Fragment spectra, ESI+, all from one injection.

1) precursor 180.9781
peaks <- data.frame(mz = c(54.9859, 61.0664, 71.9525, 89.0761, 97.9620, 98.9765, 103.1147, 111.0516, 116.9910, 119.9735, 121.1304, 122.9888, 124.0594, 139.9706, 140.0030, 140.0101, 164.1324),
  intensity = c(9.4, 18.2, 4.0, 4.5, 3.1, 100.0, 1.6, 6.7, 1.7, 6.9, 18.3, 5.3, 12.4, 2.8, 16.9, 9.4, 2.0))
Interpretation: Likely inorganic or metal-containing ion. Eluted at 8.8 min.

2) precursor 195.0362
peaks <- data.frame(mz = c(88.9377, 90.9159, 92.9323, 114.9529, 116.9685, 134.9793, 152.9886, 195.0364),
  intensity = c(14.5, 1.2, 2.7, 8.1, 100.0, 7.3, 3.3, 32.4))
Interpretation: Likely inorganic or metal-containing ion. Eluted at 8.8 min.

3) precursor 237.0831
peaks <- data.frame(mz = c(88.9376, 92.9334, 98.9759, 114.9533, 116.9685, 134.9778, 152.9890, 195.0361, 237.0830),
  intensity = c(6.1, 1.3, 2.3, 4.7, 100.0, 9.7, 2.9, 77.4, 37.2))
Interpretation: Likely calcium adduct ion: CaC8H21O3S+. Eluted at 8.8 min.

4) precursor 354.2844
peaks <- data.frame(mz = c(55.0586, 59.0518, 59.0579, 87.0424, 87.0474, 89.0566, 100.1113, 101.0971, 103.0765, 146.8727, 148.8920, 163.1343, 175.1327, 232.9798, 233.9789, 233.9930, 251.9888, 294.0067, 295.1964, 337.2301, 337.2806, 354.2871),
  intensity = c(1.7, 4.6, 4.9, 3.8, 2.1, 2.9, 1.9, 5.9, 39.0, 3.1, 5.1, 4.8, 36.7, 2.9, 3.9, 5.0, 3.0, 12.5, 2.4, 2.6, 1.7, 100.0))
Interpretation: Tentative composition C17H40NO6+. A better scan would help confirm this. Eluted at 8.8 min.
Ranked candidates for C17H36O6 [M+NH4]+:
- CCCCOCCOCCOCOCCOCCOCCCC (0.26)
- other (0.74)
Fragment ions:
- m/z 101.0971 C6H13O+
- m/z 103.0765 C5H11O2+
- m/z 163.1343 C8H19O3+
- m/z 175.1327 C9H19O3+
- m/z 354.2871 precursor

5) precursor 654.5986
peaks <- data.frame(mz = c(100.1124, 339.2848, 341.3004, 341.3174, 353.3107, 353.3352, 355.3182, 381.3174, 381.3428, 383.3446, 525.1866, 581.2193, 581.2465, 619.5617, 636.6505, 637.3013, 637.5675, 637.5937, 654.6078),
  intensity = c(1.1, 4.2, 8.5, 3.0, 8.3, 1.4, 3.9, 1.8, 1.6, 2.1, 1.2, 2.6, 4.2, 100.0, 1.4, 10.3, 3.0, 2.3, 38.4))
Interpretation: Tentative composition C40H80NO5+. A better scan would help confirm this. Eluted at 8.8 min.

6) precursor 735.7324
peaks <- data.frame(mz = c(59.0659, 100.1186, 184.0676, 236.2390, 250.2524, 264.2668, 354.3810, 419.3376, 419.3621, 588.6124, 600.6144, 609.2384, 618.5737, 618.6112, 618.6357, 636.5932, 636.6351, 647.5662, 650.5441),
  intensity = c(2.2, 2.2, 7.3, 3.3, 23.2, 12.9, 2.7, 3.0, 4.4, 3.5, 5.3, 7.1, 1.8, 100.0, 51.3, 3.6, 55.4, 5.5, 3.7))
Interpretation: Formula candidates: C47H95N2O3+, score 0.24. Eluted at 8.8 min.

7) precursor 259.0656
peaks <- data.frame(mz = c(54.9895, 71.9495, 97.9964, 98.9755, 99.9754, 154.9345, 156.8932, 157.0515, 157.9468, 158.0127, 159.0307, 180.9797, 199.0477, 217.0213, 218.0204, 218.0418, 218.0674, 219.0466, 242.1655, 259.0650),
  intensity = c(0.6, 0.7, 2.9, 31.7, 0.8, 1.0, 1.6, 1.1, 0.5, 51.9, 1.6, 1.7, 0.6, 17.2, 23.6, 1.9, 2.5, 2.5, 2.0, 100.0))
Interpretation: Likely iron adduct ion: FeC13H17NO+. Eluted at 8.8 min.

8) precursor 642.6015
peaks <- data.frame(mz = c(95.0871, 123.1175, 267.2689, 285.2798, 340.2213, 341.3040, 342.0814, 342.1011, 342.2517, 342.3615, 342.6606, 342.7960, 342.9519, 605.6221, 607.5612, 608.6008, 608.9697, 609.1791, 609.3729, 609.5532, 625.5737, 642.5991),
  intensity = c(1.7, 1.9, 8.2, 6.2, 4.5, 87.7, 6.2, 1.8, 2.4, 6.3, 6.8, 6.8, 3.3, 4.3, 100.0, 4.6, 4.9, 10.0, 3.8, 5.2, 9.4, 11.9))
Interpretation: The ion is C39H80NO5+. A better scan would help confirm this. Eluted at 8.9 min.

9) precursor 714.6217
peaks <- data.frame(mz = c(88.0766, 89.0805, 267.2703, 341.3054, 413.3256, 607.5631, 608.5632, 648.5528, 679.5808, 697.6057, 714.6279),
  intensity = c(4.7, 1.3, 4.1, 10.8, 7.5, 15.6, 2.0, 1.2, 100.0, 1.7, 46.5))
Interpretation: The ion is C42H84NO7+. Eluted at 8.9 min.

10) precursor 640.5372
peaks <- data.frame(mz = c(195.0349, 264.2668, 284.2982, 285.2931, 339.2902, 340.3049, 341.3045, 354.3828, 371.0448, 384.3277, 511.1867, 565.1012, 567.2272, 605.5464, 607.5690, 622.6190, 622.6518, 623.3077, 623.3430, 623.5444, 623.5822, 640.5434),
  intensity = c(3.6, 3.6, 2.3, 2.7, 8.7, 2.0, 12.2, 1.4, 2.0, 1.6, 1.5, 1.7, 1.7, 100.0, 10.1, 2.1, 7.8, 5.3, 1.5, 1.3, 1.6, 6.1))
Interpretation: Likely inorganic or metal-containing ion. A better scan would help confirm this. Eluted at 9.0 min.

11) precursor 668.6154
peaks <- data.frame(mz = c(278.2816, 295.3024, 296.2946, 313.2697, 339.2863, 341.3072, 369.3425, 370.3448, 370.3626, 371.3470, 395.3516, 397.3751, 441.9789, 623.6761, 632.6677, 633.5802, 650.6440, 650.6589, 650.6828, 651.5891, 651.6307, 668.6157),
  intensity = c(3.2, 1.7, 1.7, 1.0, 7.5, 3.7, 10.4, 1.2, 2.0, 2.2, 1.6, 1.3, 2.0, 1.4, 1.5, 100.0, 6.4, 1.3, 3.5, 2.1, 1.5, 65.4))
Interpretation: Tentative composition C41H82NO5+. Eluted at 9.1 min.
Fragment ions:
- m/z 633.5802 C41H77O4+
- m/z 668.6157 precursor

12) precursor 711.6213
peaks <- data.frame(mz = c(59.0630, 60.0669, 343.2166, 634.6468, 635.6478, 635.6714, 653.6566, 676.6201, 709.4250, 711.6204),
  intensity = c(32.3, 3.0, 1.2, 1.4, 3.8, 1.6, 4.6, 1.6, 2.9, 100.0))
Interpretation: Tentative composition C42H83N2O6+. This ion alone may not settle the call. Eluted at 9.1 min.

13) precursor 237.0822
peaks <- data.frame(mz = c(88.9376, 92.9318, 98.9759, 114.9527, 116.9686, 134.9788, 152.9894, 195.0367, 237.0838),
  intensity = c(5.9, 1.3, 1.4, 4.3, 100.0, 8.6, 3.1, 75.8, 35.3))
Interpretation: Likely calcium adduct ion: CaC8H21O3S+. Eluted at 9.2 min.

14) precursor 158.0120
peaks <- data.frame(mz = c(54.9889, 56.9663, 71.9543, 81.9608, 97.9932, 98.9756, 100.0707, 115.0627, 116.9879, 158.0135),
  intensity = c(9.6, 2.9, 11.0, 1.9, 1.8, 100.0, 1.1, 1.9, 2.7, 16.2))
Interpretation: Likely inorganic or metal-containing ion. Eluted at 9.2 min.

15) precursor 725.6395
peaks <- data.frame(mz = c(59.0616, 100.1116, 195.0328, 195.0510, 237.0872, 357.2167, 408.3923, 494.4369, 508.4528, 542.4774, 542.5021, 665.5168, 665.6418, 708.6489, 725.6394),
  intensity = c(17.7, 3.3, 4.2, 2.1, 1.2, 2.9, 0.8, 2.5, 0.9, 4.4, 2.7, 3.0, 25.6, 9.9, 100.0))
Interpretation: Tentative composition C43H85N2O6+. This ion alone may not settle the call. Eluted at 9.3 min.

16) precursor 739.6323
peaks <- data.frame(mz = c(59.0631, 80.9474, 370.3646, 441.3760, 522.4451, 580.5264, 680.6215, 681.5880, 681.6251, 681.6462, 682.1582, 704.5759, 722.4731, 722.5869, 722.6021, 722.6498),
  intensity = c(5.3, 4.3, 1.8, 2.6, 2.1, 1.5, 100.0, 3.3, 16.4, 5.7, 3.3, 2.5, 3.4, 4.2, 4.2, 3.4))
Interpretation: Tentative composition C47H83N2O4+. This ion alone may not settle the call. Eluted at 9.3 min.
Fragment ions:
- m/z 680.6215 C45H80N2O2+•

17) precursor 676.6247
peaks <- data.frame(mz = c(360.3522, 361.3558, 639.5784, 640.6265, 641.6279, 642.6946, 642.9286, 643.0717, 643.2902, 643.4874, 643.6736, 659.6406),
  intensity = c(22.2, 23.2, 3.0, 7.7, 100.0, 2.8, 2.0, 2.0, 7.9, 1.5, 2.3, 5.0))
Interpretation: Likely inorganic or metal-containing ion. Eluted at 9.3 min.

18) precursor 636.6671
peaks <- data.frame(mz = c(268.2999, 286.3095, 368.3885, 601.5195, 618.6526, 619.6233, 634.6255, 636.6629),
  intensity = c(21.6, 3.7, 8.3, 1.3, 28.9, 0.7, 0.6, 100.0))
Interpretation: Tentatively N-[(2S,3R)-3-hydroxyoctadecan-2-yl]tetracosanamide, CCCCCCCCCCCCCCCCCCCCCCCC(=O)NC(C)C(O)CCCCCCCCCCCCCCC or a related isomer (C42H85NO2, [M+H]+). Eluted at 9.4 min.
Ranked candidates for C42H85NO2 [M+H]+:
- N-[(2S,3R)-3-hydroxyoctadecan-2-yl]tetracosanamide, CCCCCCCCCCCCCCCCCCCCCCCC(=O)NC(C)C(O)CCCCCCCCCCCCCCC (0.53)
- N-(1-hydroxyoctadecan-2-yl)tetracosanamide, CCCCCCCCCCCCCCCCCCCCCCCC(=O)NC(CO)CCCCCCCCCCCCCCCC (0.05)
- other (0.42)
Fragment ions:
- m/z 268.2999 C18H38N+
- m/z 286.3095 C18H40NO+
- m/z 368.3885 C24H50NO+
- m/z 618.6526 C42H84NO+
- m/z 636.6629 precursor

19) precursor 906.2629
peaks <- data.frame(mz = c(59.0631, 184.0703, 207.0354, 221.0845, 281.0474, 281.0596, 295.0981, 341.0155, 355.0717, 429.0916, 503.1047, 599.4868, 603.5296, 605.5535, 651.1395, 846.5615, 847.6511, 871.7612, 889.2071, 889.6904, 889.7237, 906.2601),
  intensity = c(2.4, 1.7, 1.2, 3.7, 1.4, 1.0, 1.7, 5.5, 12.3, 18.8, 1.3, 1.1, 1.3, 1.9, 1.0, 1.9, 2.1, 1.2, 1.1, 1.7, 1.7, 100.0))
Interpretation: Likely siloxane background ion. Eluted at 9.5 min.

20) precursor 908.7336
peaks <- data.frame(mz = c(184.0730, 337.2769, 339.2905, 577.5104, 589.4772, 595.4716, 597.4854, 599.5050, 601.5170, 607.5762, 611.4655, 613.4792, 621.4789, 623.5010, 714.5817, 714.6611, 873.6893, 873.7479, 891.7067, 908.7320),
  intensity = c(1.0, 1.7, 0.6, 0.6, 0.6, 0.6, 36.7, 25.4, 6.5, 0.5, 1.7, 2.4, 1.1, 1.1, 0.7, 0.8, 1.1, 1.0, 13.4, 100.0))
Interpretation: The ion is C57H98NO7+. Likely class: Glycerolipids. Eluted at 9.5 min.
Fragment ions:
- m/z 599.5050 C39H67O4+
- m/z 601.5170 C39H69O4+
- m/z 611.4655 C39H63O5+
- m/z 891.7067 C57H95O7+
- m/z 908.7320 precursor

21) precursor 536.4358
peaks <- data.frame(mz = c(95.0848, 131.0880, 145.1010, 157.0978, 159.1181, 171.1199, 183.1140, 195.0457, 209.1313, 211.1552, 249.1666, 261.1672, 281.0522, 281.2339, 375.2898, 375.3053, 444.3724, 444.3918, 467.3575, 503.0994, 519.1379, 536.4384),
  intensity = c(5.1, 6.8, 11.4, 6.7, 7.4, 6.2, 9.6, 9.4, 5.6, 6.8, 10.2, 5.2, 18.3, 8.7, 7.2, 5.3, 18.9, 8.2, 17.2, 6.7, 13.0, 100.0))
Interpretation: Fragments with one fitting formula: 159.1181 C12H15+, 145.1010 C11H13+. Eluted at 9.5 min.

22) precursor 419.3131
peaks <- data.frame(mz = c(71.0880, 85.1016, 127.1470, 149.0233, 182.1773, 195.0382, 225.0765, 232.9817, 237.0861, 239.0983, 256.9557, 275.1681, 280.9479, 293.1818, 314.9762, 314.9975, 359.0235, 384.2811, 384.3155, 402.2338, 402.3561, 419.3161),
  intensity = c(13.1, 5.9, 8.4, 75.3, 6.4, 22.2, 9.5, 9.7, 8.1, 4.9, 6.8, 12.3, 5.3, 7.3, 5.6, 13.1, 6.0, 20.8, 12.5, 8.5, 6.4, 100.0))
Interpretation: Tentative composition C26H43O4+. Eluted at 9.6 min.

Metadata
Species: Homo sapiens
Method: positive mode QTOF
Material: fasted plasma
Clinical group: healthy control
Dataset: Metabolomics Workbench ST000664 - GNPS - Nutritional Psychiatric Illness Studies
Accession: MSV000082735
